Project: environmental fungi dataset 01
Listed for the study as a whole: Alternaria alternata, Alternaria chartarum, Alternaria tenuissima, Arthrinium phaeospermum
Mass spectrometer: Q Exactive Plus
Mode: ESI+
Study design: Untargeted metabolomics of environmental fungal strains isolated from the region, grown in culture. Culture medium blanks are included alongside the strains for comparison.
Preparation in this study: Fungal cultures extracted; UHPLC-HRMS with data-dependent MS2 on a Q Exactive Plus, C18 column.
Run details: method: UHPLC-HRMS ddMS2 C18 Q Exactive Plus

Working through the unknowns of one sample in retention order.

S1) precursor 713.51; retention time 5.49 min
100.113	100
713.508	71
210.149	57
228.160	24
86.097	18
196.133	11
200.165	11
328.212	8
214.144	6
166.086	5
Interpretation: By mass alone: 100.113 C6H14N+. No formula scored well. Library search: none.

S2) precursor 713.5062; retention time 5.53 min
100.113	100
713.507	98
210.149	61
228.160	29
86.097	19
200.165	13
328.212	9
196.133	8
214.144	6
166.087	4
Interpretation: By mass alone: 100.113 C6H14N+. No formula scored well. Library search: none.

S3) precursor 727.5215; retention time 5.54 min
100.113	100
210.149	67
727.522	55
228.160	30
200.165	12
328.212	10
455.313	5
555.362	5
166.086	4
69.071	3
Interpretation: By mass alone: 100.113 C6H14N+. No formula scored well. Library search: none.

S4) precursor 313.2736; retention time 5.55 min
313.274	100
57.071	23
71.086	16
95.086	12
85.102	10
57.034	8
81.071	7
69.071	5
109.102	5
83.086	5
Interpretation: By mass alone: 109.102 C8H13+, 95.086 C7H11+. No formula scored well. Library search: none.

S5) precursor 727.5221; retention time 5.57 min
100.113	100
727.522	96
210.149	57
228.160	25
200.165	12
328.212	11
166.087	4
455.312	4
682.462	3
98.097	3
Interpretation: By mass alone: 100.113 C6H14N+. No formula scored well. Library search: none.

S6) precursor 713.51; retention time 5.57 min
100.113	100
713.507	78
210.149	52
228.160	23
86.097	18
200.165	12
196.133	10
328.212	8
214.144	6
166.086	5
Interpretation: By mass alone: 100.113 C6H14N+. No formula scored well. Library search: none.

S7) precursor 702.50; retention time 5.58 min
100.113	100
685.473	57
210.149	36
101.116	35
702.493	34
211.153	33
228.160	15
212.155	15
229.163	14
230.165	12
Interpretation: By mass alone: 100.113 C6H14N+. No formula scored well. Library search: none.

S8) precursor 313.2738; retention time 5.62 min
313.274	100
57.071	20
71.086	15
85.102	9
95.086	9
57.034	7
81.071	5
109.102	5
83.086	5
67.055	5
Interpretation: By mass alone: 109.102 C8H13+. No formula scored well. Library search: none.

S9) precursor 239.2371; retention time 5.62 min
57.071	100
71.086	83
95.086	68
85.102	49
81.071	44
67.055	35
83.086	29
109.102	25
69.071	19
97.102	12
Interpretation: By mass alone: 109.102 C8H13+. No formula scored well. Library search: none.

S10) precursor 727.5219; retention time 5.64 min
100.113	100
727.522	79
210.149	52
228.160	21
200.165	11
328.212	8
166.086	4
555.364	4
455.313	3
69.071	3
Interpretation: By mass alone: 100.113 C6H14N+. No formula scored well. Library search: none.

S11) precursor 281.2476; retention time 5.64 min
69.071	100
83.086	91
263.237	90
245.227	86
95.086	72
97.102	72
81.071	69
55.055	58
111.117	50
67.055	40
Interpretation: By mass alone: 111.117 C8H15+, 97.102 C7H13+, 95.086 C7H11+. No formula scored well. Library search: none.

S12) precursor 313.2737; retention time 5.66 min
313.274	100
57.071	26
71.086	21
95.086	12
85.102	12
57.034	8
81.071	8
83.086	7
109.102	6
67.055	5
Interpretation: By mass alone: 109.102 C8H13+, 95.086 C7H11+. No formula scored well. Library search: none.

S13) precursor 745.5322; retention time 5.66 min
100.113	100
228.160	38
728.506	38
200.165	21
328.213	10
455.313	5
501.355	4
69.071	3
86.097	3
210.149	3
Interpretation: By mass alone: 100.113 C6H14N+. No formula scored well. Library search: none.

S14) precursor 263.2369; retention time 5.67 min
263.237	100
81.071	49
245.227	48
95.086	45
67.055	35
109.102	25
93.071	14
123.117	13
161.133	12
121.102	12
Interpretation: By mass alone: 161.133 C12H17+, 123.117 C9H15+, 121.102 C9H13+, 109.102 C8H13+, 95.086 C7H11+, 93.071 C7H9+. No formula scored well. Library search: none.

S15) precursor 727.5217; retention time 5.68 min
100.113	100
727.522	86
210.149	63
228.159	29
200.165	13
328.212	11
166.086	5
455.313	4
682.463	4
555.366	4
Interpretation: By mass alone: 100.113 C6H14N+. No formula scored well. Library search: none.

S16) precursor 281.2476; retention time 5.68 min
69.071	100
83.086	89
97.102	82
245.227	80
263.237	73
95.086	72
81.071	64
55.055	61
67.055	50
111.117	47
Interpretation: By mass alone: 111.117 C8H15+, 97.102 C7H13+, 95.086 C7H11+. No formula scored well. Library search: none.

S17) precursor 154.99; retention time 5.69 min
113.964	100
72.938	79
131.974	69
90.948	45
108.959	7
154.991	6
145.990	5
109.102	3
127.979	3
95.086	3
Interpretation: Reads as inorganic or metal-containing ion. (p = 0.80)

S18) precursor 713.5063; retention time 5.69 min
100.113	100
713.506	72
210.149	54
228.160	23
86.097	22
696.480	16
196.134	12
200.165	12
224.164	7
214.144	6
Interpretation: By mass alone: 100.113 C6H14N+. No formula scored well. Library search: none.

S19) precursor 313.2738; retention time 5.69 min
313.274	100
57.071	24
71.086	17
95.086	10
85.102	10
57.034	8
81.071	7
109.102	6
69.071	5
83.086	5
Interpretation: By mass alone: 109.102 C8H13+, 95.086 C7H11+. No formula scored well. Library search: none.

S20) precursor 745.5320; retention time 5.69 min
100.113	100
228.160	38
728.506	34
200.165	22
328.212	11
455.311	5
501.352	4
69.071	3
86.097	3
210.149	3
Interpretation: By mass alone: 100.113 C6H14N+. No formula scored well. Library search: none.

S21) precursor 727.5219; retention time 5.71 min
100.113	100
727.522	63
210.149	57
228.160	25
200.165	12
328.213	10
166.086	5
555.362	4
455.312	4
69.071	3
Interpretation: By mass alone: 100.113 C6H14N+. No formula scored well. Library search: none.

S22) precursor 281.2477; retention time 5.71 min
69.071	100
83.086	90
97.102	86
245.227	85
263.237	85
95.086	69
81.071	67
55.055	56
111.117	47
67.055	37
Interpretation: By mass alone: 111.117 C8H15+, 97.102 C7H13+. No formula scored well. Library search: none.

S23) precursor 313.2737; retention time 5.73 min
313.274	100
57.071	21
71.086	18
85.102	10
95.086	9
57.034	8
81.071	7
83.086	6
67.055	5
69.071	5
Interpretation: By mass alone: 95.086 C7H11+. No formula scored well. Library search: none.

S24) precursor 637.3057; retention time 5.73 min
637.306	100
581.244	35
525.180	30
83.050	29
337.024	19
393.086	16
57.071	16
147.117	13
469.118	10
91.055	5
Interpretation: By mass alone: 147.117 C11H15+. No formula scored well. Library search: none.

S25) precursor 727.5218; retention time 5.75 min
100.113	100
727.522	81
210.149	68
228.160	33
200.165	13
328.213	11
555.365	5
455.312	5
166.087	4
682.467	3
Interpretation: By mass alone: 100.113 C6H14N+. No formula scored well. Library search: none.

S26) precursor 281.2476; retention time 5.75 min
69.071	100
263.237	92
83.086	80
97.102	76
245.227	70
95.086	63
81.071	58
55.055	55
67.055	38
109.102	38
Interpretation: By mass alone: 109.102 C8H13+, 97.102 C7H13+. No formula scored well. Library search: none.

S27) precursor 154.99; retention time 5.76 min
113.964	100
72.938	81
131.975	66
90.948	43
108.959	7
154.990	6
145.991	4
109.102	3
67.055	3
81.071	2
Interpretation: Reads as inorganic or metal-containing ion. (p = 0.80)

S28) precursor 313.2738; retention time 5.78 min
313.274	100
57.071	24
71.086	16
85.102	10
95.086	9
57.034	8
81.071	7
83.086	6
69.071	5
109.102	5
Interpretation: By mass alone: 109.102 C8H13+, 95.086 C7H11+, 85.102 C6H13+. No formula scored well. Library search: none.

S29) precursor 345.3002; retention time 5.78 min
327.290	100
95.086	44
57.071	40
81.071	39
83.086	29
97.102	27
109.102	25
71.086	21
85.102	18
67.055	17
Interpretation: By mass alone: 109.102 C8H13+, 97.102 C7H13+, 95.086 C7H11+. No formula scored well. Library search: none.

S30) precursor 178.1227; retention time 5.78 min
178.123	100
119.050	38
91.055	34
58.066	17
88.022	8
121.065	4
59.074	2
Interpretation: By mass alone: 121.065 C8H9O+, 91.055 C7H7+. No formula scored well. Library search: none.
